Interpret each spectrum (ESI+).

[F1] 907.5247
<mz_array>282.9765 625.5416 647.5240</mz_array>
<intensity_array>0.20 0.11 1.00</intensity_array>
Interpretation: C47H81NaO13P+; most likely C47H81O13P as [M+Na]+. No structure assigned. This scan alone may not settle the call. Elutes at 24.7 min.

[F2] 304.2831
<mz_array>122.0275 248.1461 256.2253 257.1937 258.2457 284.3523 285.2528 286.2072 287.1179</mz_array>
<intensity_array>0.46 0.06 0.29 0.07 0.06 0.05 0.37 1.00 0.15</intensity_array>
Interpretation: Ion formula probably C17H38NO3+. Much of the strong signal is not assigned to this ion. Elutes at 24.8 min.

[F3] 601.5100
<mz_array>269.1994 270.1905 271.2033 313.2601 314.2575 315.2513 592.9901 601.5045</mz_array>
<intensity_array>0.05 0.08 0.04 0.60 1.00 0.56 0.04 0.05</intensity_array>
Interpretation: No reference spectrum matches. Tentative formulas, best first: C34H69N2O6+ 0.13. Elutes at 24.3 min.

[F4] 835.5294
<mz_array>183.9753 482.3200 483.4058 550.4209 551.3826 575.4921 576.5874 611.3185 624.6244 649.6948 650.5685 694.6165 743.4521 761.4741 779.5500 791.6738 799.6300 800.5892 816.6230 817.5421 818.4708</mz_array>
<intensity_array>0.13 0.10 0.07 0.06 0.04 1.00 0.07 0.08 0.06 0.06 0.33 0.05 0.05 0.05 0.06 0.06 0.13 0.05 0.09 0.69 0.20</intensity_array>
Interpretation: C43H80O13P+; most likely C43H79O13P as [M+H]+. No structure assigned. Elutes at 24.4 min.

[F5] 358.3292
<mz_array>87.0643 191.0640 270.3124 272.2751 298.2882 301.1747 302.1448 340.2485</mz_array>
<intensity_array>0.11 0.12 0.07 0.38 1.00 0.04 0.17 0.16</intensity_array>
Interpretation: Composition C21H44NO3+; not identified further. This scan alone may not settle the call. Elutes at 24.7 min.

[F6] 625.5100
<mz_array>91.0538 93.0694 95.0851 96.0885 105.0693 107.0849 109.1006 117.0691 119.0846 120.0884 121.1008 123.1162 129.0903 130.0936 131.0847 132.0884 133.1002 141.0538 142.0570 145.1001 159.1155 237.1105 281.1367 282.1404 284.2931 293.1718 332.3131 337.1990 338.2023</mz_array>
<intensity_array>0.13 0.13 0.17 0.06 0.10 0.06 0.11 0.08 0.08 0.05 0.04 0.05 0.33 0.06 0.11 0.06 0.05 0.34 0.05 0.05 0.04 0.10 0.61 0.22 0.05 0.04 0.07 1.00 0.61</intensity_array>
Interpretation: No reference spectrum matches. Tentative formulas, best first: C36H69N2O6+ 0.23. Low-mass fragments fit 145.1001 C11H13+, 141.0538 C7H9O3+, 133.1002 C10H13+, 131.0847 C10H11+, 129.0903 C7H13O2+, 123.1162 C9H15+, 119.0846 C9H11+, 117.0691 C9H9+, 109.1006 C8H13+, 107.0849 C8H11+, 105.0693 C8H9+, 95.0851 C7H11+, 93.0694 C7H9+, 91.0538 C7H7+. Elutes at 24.1 min.

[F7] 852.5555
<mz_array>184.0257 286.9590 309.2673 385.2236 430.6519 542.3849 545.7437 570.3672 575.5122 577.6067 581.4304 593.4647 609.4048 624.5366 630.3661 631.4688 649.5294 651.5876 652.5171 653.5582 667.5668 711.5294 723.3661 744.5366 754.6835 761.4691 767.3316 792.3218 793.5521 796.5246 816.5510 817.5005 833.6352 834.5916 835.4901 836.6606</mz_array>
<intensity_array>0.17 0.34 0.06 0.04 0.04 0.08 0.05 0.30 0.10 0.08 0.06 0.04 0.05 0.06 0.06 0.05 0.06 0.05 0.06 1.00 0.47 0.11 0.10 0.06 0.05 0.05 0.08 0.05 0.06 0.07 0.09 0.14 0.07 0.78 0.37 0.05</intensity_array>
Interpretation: Ion formula probably C43H83NO13P+. This ion alone may not settle the call. Elutes at 24.2 min.

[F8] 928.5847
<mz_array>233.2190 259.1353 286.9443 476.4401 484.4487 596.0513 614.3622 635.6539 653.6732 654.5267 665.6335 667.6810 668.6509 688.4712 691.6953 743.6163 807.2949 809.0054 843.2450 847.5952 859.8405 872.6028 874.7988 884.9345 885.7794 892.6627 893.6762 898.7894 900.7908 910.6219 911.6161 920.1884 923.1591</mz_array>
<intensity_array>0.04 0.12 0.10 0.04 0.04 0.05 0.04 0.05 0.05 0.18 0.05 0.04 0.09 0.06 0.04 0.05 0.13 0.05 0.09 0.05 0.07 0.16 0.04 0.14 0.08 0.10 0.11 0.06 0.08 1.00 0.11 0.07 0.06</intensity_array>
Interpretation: Ion formula probably C49H87NO13P+. Much of the strong signal is not assigned to this ion. Elutes at 24.7 min.

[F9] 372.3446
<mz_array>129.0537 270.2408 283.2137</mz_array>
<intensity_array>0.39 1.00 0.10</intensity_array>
<ann>"C6H9O3+" "C16H32NO2+" ""</ann>
Interpretation: Ion formula probably C22H46NO3+. This scan alone may not settle the call. Elutes at 24.6 min.

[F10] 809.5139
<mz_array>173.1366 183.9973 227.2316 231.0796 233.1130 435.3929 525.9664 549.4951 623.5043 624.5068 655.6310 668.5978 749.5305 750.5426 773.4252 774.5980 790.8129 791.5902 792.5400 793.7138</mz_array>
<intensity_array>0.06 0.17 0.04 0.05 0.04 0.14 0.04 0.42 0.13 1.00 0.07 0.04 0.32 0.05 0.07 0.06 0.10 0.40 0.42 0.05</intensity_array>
<ann>"" "" "" "C17H11O+" "" "C25H56O3P+" "" "" "C34H71O9+" "" "" "" "" "" "" "" "" "" "" ""</ann>
Interpretation: Tentatively the lipid PI 32:1 (C41H77O13P, [M+H]+). This scan alone may not settle the call. Elutes at 24.1 min.

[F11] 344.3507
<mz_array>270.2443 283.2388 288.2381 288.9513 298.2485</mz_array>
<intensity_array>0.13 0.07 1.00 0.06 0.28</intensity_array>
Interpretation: Ion formula probably C21H46NO2+. This scan alone may not settle the call. Much of the strong signal is not assigned to this ion. Elutes at 24.1 min.

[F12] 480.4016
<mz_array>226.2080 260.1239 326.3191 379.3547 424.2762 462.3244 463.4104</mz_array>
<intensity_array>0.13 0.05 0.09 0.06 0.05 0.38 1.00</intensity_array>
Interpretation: Ion formula probably C29H54NO4+. This scan alone may not settle the call. Elutes at 24.8 min.

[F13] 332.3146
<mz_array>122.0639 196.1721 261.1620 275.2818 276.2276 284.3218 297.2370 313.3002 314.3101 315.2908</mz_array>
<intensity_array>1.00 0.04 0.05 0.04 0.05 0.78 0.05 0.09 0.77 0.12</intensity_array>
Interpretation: Ion formula probably C19H42NO3+. This scan alone may not settle the call. Elutes at 24.8 min.

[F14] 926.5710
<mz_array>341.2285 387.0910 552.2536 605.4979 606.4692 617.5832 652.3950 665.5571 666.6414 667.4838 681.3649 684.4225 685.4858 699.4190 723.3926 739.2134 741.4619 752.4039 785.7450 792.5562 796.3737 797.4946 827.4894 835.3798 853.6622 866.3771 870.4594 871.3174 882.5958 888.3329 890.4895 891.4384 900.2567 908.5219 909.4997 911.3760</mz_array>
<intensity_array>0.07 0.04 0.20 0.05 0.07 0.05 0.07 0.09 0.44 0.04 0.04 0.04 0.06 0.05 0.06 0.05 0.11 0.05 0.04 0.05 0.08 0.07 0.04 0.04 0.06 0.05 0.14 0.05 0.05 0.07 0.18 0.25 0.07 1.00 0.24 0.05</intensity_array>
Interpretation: Ion formula probably C49H85NO13P+. This scan alone may not settle the call. Much of the strong signal is not assigned to this ion. Elutes at 24.3 min.

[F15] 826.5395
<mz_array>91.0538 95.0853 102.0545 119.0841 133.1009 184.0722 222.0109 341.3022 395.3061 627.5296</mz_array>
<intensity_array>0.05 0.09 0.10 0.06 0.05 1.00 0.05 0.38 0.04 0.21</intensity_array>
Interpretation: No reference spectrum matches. Formula: undetermined. Low-mass fragments fit 102.0545 C4H8NO2+, 95.0853 C7H11+. Elutes at 24.0 min.

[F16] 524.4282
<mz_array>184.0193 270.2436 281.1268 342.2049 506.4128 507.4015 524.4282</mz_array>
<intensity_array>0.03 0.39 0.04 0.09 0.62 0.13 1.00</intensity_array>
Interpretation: Ion formula probably C31H58NO5+. This scan alone may not settle the call. Elutes at 24.9 min.

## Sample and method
Source: Homo sapiens
Acquired on: LTQ Orbitrap Velos
Preparation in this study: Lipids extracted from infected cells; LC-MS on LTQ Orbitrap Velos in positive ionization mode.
Strain: 2B4
Dose: MOI 5
Material: cells
Treatment: mock infection
Method: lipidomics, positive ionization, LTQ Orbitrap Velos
Time: 48 h post-infection
Dataset: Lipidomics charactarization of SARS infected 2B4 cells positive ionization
Tags: proteomics
MassIVE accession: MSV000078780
